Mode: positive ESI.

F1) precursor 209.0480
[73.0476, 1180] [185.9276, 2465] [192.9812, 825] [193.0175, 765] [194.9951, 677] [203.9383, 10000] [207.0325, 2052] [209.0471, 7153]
Reads as inorganic or metal-containing ion. tR 5.3 min.

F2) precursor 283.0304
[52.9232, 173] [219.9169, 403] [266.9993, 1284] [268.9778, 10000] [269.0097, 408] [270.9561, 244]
Reads as inorganic or metal-containing ion. tR 5.3 min.

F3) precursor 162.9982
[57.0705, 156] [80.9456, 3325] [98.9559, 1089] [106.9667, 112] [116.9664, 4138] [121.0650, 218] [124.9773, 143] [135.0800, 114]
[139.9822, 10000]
Reads as inorganic or metal-containing ion. tR 5.3 min.

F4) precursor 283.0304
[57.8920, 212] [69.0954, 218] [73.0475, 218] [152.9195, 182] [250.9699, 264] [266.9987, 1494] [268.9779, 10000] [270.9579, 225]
Reads as inorganic or metal-containing ion. tR 5.4 min.

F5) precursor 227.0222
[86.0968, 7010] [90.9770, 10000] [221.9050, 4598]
Reads as inorganic or metal-containing ion. A better scan would help confirm this. tR 5.4 min.

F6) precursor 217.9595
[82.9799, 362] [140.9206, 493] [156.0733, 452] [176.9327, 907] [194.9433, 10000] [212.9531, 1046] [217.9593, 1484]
Reads as inorganic or metal-containing ion. tR 5.4 min.

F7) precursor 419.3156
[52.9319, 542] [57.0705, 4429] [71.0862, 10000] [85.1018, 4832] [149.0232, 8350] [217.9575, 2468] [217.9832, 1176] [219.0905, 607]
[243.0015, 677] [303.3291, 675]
Formula candidates: C26H43O4+ (64% of fragment height). Top candidate: [M+H]+ of C26H42O4. Under C26H43O4+: fragments: 149.0232 C8H5O3+, 85.1018 C6H13+, 71.0862 C5H11+, 57.0705 C4H9+. tR 5.4 min.

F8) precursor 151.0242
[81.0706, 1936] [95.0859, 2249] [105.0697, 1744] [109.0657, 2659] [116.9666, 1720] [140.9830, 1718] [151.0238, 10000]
Ion formula probably C4H7O6+. Possibly formed in the source. tR 5.4 min.

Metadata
Species: Mastigocladus laminosus SAG 4.84
MS platform: Q Exactive HF
Run details: material: cell pellet; extract: methanol-water (4:1); method: C18 reverse phase, positive ESI, Q Exactive HF
Title: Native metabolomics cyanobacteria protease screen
